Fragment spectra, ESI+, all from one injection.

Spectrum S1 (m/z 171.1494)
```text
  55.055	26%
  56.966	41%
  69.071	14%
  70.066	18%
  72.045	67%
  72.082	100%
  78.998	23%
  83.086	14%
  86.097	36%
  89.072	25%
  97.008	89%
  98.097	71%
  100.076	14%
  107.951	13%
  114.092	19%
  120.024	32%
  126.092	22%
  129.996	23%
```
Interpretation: Ion C9H19N2O+, likely [M+H]+ of C9H18N2O; structure open. The spectrum may be mixed. It comes off at 1.8 min. Energy setting: 55.
Assigned peaks: 126.092 = C7H12NO+ (loss of C2H7N); 114.092 = C6H12NO+ (loss of C3H7N); 100.076 = C5H10NO+ (loss of C4H9N); 98.097 = C6H12N+ (loss of C3H7NO); 89.072 = C3H9N2O+ (loss of C6H10); 86.097 = C5H12N+ (loss of C4H7NO); 83.086 = C6H11+ (loss of C3H8N2O); 72.082 = C4H10N+ (loss of C5H9NO); 72.045 = C3H6NO+ (loss of C6H13N); 70.066 = C4H8N+; 69.071 = C5H9+; 55.055 = C4H7+

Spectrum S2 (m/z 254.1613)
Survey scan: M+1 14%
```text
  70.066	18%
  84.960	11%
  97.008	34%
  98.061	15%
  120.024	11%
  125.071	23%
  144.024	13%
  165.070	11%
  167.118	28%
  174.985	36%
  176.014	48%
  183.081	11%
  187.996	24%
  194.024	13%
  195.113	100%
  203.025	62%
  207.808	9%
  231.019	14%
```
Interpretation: Ion formula probably C11H20N5O2+. The call may need more than this one scan. Some main peaks are unassigned, so the spectrum may be mixed. It comes off at 1.9 min. Energy setting: 55.

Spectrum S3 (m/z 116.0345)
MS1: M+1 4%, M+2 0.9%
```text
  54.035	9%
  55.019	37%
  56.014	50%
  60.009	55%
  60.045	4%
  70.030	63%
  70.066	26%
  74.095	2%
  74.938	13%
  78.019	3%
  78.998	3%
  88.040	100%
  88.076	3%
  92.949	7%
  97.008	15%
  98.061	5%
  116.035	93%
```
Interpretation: Ion C4H6NO3+, likely [M+H]+ of C4H5NO3; structure open. It comes off at 1.9 min. Energy setting: 55.
Possible structures for C4H5NO3 [M+H]+ (probability): N-Hydroxysuccinimide, O=C1CCC(=O)N1O 0.27; something else 0.73
Assigned peaks: 116.035 = precursor; 88.040 = C3H6NO2+ (loss of CO); 70.030 = C3H4NO+ (loss of CH2O2); 60.045 = C2H6NO+ (loss of C2O2); 60.009 = CH2NO2+ (loss of C3H4O); 56.014 = C2H2NO+ (loss of C2H4O2); 55.019 = C3H3O+ (loss of CH3NO2); 54.035 = C3H4N+ (loss of CH2O3)

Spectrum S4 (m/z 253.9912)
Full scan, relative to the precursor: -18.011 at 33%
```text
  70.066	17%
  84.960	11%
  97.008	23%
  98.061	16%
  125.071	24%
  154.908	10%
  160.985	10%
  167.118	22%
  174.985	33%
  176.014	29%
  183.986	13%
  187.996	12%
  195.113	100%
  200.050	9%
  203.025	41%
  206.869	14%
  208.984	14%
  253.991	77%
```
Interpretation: No annotation. It comes off at 1.9 min. Energy setting: 55.

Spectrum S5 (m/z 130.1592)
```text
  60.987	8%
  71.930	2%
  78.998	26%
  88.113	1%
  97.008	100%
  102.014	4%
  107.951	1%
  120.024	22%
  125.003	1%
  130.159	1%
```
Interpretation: Ion formula probably C8H20N+. Some main peaks are unassigned, so the spectrum may be mixed. The spectrum may be mixed. It comes off at 1.9 min. Energy setting: 55.

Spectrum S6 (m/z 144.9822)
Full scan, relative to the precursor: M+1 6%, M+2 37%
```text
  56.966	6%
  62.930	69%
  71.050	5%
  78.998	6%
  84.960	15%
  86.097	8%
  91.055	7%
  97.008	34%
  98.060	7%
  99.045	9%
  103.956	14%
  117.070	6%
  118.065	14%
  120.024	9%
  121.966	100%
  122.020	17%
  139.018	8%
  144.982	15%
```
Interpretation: Reads as inorganic or metal-containing ion. It comes off at 1.9 min. Energy setting: 55.

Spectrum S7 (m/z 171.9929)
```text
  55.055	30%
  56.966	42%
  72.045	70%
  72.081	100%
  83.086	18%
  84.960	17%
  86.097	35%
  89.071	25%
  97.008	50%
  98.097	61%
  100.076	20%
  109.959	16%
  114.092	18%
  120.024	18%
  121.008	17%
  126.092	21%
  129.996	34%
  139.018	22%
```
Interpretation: No confident match or formula. The spectrum may be mixed. It comes off at 1.9 min. Energy setting: 55.

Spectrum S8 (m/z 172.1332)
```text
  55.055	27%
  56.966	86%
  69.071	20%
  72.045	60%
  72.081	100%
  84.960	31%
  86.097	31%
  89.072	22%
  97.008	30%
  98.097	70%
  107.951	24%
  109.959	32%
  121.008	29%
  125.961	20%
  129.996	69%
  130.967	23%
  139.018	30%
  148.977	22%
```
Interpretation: Ion C9H18NO2+, likely [M+H]+ of C9H17NO2; structure open. The spectrum may be mixed. It comes off at 1.9 min. Energy setting: 55.

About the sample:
Species: Bacteroides thetaiotaomicron
Acquired on: Thermo Q-Exactive HF
Run details: strain: ATCC 29148; method: Fmoc-derivatization-LC-HRMS; time: 24 h; material: microbial cells; treatment: 13C-labelled inulin tracer
Title: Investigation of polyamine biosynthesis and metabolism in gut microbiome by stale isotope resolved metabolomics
